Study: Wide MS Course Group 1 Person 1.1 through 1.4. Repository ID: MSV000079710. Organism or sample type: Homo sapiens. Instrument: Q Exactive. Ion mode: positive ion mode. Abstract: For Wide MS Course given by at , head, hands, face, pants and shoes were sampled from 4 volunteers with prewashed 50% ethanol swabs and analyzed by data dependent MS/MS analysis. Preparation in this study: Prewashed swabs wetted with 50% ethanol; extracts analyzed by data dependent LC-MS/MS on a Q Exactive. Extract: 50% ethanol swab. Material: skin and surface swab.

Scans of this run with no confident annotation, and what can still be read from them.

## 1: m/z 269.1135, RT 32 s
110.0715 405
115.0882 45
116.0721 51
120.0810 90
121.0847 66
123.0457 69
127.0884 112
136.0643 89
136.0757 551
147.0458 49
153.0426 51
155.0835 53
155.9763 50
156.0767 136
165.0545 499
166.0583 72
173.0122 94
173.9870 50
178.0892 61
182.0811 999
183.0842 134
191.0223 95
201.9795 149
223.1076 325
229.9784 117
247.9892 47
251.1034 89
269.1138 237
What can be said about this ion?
Likely Ser-Tyr, NC(CO)C(=O)NC(Cc1ccc(O)cc1)C(=O)O or a close isomer (C12H16N2O5, [M+H]+).
Annotated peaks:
  m/z 269.1138 C12H17N2O5+ precursor
  m/z 251.1034 C12H15N2O4+
  m/z 223.1076 C11H15N2O3+
  m/z 182.0811 C9H12NO3+
  m/z 165.0545 C9H9O3+
  m/z 136.0757 C8H10NO+
  m/z 120.0810 C8H10N+
Structure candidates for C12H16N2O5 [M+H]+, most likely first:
  Ser-Tyr, NC(CO)C(=O)NC(Cc1ccc(O)cc1)C(=O)O (0.41)
  something else (0.59)

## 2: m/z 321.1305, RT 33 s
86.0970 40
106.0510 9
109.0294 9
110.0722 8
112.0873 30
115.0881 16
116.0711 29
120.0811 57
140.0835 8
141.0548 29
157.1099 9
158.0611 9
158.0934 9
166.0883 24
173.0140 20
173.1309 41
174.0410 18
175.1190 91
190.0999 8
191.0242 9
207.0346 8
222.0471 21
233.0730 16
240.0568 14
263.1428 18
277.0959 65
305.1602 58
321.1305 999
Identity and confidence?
Fragments with one fitting formula: 141.0548 C7H9O3+, 120.0811 C8H10N+, 116.0711 C5H10NO2+, 86.0970 C5H12N+. Commonly read as 120.0811 (phenylalanine immonium), 86.0970 (leucine or isoleucine immonium), though other structures fit.

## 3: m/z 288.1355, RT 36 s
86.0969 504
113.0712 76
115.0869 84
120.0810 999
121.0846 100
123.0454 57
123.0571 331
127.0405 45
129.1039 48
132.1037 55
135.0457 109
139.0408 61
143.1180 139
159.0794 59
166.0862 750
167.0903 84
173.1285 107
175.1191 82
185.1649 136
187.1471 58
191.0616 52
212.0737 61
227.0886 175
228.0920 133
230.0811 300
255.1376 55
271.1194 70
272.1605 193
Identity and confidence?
Candidate ion formulas, none certain: C14H23ClNO3+ (41% of fragment height). Fragments with one fitting formula: 120.0810 C8H10N+, 115.0869 C5H11N2O+, 113.0712 C5H9N2O+, 86.0969 C5H12N+. Commonly read as 120.0810 (phenylalanine immonium), 86.0969 (leucine or isoleucine immonium), though other structures fit.

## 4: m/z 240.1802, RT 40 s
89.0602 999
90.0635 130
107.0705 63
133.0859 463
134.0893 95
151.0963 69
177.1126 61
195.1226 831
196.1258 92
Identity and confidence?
[M+NH4]+ of C10H22O5, probably 3,6,9,12-Tetraoxatetradecan-1-ol, CCOCCOCCOCCOCCO.
Annotated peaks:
  m/z 195.1226 C8H19O5+
  m/z 177.1126 C8H17O4+
  m/z 151.0963 C6H15O4+ from *OCCOCCOCCO
  m/z 107.0705 C4H11O3+ from *OCCOCCO
  m/z 89.0602 C4H9O2+
Structure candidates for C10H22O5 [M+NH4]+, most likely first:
  3,6,9,12-Tetraoxatetradecan-1-ol, CCOCCOCCOCCOCCO (0.72)
  something else (0.28)

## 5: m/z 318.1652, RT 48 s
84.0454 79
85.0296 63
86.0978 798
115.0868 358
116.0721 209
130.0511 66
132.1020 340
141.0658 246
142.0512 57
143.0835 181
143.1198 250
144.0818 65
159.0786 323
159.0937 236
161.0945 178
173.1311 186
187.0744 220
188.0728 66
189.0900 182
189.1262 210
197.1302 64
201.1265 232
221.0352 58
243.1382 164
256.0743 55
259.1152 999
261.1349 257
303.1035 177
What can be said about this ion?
Ion C13H24N3O6+, likely [M+H]+ of C13H23N3O6; structure open. A better scan would help confirm this.
Annotated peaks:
  m/z 259.1152 C10H17N3O5+•
  m/z 201.1265 C12H15N3+•
  m/z 189.1262 C11H15N3+•
  m/z 189.0900 C10H11N3O+•
  m/z 161.0945 C9H11N3+•
  m/z 159.0786 C9H9N3+•
  m/z 144.0818 C10H10N+
  m/z 141.0658 C6H9N2O2+
  m/z 132.1020 C6H14NO2+
  m/z 115.0868 C5H11N2O+
  m/z 84.0454 C4H6NO+

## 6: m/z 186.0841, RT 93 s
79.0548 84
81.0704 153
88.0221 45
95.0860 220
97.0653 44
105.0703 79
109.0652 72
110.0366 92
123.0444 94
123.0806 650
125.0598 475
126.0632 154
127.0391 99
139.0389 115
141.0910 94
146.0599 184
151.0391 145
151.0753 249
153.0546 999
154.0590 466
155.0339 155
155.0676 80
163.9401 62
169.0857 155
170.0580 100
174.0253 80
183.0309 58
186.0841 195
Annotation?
Likely 3,4,5-Trimethoxyphenol, COc1cc(O)cc(OC)c1OC or a close isomer (C9H12O4, [M+H]+). What was isolated is the M+1 isotope of that ion.

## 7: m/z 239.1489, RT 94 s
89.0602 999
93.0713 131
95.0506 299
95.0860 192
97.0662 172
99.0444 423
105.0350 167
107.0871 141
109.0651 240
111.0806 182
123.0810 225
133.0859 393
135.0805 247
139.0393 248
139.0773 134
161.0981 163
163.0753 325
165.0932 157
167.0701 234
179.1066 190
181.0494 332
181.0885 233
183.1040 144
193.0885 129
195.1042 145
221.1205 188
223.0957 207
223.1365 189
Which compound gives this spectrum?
Tentative composition C10H23O6+.

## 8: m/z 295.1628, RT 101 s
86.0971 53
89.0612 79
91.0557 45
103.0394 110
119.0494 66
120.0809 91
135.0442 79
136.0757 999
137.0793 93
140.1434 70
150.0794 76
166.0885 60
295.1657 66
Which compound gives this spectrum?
Fragments with one fitting formula: 140.1434 C9H18N+, 103.0394 C4H7O3+, 86.0971 C5H12N+.

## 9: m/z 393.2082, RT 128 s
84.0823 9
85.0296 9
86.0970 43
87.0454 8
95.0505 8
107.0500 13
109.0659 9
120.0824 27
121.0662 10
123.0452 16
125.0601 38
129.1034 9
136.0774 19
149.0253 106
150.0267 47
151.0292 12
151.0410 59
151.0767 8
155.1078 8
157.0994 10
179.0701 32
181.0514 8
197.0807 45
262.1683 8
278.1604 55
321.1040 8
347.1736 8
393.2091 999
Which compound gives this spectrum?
Fragments with one fitting formula: 125.0601 C7H9O2+, 86.0970 C5H12N+.

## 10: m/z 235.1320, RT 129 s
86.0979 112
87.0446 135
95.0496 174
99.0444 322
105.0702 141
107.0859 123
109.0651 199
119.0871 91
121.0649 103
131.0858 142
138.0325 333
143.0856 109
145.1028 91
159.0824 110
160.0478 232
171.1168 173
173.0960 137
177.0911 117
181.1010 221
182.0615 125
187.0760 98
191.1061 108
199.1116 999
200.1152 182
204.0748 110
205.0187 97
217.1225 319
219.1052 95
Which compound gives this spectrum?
Neutral losses: H2O to 217.1225, 2 H2O to 199.1116, 3 H2O to 181.1010, CH2O2 + H2O to 171.1168. Fragments with one fitting formula: 171.1168 C13H15+, 143.0856 C11H11+, 131.0858 C10H11+, 121.0649 C8H9O+, 109.0651 C7H9O+, 107.0859 C8H11+, 105.0702 C8H9+, 99.0444 C5H7O2+, 95.0496 C6H7O+, 87.0446 C4H7O2+.

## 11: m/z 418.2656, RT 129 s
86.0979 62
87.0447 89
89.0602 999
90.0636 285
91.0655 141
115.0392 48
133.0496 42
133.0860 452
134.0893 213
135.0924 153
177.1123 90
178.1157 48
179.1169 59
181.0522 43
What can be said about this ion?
Ion C17H40NO10+, likely [M+NH4]+ of C17H36O10; structure open.
Annotated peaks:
  m/z 177.1123 C8H17O4+
  m/z 133.0496 C5H9O4+
  m/z 115.0392 C5H7O3+
  m/z 89.0602 C4H9O2+
  m/z 87.0447 C4H7O2+
Structure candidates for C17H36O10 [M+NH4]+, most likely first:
  OCCOCCOCCOCCOCCOCC(O)COCCOCCO (in silico) (0.05)
  OCCOCCOCCOCCOCCOCCOCCOCCOCO (in silico) (0.04)
  COC(O)COCCOCCOCCOCCOCCOCCOCCO (0.03)
  something else (0.88)

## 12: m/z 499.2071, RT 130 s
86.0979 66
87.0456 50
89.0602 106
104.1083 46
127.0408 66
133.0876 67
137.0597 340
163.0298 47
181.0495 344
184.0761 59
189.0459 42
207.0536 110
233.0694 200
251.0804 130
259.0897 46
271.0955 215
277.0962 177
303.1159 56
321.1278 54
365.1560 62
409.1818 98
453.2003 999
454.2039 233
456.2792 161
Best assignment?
Neutral losses: CH2O2 to 453.2003. Fragments with one fitting formula: 89.0602 C4H9O2+.

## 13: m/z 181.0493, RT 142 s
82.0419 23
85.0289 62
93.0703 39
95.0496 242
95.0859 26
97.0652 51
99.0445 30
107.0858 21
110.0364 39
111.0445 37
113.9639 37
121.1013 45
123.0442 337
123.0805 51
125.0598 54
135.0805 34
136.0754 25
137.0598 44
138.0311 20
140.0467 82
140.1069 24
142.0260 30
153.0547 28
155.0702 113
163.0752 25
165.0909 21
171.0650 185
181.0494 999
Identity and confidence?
Likely Syringic acid, COc1cc(C(=O)O)cc(OC)c1O or a close isomer (C9H10O5, [M+H-H2O]+).
Annotated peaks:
  m/z 181.0494 C9H9O4+ precursor
  m/z 153.0547 C8H9O3+
  m/z 140.0467 C7H8O3+•
  m/z 137.0598 C8H9O2+
  m/z 125.0598 C7H9O2+
  m/z 123.0442 C7H7O2+
  m/z 111.0445 C6H7O2+
  m/z 110.0364 C6H6O2+•
  m/z 99.0445 C5H7O2+
  m/z 97.0652 C6H9O+
  m/z 95.0496 C6H7O+
  m/z 93.0703 C7H9+
  m/z 85.0289 C4H5O2+
Structure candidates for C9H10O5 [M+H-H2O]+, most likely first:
  Syringic acid, COc1cc(C(=O)O)cc(OC)c1O (0.35)
  something else (0.65)

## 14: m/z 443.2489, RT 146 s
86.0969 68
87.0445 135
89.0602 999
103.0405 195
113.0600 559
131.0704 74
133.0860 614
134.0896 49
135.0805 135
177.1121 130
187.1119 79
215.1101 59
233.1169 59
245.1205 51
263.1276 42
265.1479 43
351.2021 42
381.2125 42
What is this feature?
Ion C19H39O11+, likely [M+H]+ of C19H38O11; structure open.
Annotated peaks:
  m/z 381.2125 C17H33O9+
  m/z 351.2021 C16H31O8+
  m/z 233.1169 C14H17O3+
  m/z 187.1119 C13H15O+
  m/z 177.1121 C8H17O4+
  m/z 135.0805 C9H11O+
  m/z 131.0704 C6H11O3+
  m/z 113.0600 C6H9O2+
  m/z 89.0602 C4H9O2+
  m/z 87.0445 C4H7O2+
Structure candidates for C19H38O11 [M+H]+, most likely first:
  O=C(O)CCOCCOCCOCCOCCOCCOCCOCCOCCO (0.18)
  COC(=O)COCCOCCOCCOCCOCCOCCOCCOCCO (0.06)
  something else (0.76)

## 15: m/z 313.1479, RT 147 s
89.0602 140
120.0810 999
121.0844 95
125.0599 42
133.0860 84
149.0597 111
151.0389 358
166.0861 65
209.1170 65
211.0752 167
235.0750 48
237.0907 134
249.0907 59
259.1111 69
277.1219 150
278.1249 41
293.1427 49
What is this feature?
Fragments with one fitting formula: 120.0810 C8H10N+, 89.0602 C4H9O2+. Commonly read as 120.0810 (phenylalanine immonium), though other structures fit.
